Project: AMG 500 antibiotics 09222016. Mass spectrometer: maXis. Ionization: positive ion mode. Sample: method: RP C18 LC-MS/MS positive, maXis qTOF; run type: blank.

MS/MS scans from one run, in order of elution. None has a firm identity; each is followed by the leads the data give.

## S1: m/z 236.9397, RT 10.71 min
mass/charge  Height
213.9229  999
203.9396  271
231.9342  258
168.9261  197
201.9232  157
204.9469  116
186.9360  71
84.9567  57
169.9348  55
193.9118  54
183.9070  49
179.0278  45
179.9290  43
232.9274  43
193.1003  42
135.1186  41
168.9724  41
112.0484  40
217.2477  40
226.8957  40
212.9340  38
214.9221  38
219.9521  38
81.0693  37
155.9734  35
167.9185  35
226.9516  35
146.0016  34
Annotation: Reads as inorganic or metal-containing ion.

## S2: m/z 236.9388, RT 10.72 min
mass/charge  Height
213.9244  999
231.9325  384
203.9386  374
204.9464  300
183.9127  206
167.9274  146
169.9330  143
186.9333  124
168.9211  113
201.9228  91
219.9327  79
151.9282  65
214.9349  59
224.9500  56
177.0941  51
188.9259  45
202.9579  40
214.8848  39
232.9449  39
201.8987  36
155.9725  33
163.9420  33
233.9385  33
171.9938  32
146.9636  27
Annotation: Reads as inorganic or metal-containing ion. This scan alone may not settle the call.

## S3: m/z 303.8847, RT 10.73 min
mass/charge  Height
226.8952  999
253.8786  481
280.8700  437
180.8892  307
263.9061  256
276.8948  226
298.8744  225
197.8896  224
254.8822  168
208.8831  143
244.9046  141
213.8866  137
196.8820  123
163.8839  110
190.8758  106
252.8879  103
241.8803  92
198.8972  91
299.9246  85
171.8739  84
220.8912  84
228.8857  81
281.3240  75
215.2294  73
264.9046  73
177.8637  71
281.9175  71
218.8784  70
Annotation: Best ion formula, uncertain: C4H5Cl2KNO6S+. This scan alone may not settle the call. Much of the strong signal is not assigned to this ion.

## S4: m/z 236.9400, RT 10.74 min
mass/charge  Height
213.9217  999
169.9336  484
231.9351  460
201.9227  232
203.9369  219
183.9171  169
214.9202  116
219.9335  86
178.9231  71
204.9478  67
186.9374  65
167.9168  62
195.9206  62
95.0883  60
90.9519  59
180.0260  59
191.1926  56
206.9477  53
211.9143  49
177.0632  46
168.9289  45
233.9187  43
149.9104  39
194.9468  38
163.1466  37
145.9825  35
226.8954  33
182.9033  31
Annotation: Reads as inorganic or metal-containing ion.

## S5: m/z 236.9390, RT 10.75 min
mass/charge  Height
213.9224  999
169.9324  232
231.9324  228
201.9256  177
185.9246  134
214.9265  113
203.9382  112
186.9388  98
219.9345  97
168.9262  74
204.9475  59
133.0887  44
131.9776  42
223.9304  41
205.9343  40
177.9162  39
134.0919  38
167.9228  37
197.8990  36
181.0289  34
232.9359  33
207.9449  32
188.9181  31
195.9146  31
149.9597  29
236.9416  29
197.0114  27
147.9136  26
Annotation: Reads as inorganic or metal-containing ion.

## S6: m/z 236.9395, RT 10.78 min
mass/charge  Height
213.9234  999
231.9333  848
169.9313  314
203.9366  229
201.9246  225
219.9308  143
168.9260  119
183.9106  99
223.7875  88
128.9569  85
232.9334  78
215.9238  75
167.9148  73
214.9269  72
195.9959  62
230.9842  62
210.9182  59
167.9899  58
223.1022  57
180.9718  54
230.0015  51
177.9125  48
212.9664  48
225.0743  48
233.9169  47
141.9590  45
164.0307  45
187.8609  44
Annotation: Reads as inorganic or metal-containing ion.

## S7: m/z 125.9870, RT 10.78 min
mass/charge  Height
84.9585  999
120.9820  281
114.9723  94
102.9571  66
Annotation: Reads as iron adduct ion (FeC3H6N2+). This scan alone may not settle the call.

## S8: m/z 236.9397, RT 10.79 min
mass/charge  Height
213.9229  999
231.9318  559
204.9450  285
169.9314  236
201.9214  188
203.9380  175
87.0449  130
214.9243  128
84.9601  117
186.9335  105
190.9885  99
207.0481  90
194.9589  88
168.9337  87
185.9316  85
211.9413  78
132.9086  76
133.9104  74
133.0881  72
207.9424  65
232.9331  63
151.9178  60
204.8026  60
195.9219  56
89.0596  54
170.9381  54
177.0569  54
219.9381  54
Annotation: Reads as inorganic or metal-containing ion.

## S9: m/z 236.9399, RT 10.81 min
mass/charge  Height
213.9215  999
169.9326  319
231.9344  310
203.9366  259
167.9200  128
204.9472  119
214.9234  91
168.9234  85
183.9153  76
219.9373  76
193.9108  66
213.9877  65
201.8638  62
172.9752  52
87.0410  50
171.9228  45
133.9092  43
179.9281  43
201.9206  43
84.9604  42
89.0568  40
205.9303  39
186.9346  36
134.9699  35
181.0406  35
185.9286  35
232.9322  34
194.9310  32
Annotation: Reads as inorganic or metal-containing ion.

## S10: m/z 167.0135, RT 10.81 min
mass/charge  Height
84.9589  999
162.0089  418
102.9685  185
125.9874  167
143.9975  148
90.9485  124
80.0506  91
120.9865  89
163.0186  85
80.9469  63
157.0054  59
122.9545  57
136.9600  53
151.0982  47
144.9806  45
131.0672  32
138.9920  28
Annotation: Reads as manganese adduct ion (MnC6H10NO+).

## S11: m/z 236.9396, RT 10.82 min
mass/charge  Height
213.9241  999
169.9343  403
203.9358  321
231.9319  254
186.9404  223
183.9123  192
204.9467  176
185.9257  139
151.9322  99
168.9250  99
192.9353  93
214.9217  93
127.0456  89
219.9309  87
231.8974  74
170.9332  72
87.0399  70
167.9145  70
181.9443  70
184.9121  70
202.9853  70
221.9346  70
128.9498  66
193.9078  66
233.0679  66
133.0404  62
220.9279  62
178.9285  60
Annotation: Reads as inorganic or metal-containing ion.

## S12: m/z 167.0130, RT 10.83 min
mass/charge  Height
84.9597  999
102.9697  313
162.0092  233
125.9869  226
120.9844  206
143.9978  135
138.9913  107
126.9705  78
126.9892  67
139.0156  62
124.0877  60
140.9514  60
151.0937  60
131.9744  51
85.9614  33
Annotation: Reads as inorganic or metal-containing ion.

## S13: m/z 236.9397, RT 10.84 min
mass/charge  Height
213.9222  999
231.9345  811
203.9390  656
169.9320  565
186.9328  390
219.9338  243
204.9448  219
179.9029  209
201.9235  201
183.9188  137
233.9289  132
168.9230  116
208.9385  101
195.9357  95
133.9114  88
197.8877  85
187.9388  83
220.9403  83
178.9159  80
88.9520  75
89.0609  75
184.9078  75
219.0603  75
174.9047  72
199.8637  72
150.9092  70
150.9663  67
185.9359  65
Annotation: Reads as inorganic or metal-containing ion.

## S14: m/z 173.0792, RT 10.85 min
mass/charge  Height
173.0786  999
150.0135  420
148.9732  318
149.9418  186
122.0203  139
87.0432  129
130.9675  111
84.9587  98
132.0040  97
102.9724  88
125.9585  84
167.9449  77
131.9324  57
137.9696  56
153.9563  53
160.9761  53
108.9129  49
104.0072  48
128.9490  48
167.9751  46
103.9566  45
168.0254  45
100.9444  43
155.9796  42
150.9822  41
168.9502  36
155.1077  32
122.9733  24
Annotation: Best ion formula, uncertain: C6H14NaO4+. The call may need more than this one scan. Much of the strong signal is not assigned to this ion.

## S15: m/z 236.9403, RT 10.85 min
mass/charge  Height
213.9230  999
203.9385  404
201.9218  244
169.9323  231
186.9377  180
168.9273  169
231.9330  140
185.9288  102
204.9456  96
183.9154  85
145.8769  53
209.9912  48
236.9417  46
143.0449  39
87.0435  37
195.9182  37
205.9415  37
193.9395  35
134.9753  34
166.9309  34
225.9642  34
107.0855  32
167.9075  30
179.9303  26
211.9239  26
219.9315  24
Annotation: Reads as inorganic or metal-containing ion.

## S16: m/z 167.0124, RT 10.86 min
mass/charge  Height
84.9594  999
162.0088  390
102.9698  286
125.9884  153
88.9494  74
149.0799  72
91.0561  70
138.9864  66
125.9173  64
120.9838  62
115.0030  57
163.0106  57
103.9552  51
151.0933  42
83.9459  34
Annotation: Reads as inorganic or metal-containing ion.

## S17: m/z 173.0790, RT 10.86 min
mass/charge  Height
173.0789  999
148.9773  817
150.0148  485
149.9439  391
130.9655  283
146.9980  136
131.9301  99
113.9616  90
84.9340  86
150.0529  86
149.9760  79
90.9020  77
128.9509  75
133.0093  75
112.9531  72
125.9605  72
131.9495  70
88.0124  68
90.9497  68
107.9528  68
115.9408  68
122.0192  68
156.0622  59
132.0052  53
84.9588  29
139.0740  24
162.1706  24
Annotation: Best ion formula, uncertain: C6H14NaO4+. The call may need more than this one scan. Much of the strong signal is not assigned to this ion.

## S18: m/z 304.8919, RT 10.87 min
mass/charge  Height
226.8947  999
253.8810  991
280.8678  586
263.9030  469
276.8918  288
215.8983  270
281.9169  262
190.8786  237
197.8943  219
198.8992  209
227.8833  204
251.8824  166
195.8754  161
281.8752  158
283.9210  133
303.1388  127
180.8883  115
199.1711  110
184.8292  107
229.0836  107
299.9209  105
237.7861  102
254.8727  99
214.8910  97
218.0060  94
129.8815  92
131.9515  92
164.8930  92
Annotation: Reads as inorganic or metal-containing ion. This scan alone may not settle the call.

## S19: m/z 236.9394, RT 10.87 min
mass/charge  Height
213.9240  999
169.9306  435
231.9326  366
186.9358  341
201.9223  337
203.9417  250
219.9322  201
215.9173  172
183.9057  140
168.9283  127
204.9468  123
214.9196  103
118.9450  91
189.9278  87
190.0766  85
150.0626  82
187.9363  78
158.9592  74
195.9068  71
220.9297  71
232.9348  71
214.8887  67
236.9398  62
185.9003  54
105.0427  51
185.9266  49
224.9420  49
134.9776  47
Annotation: Reads as inorganic or metal-containing ion.
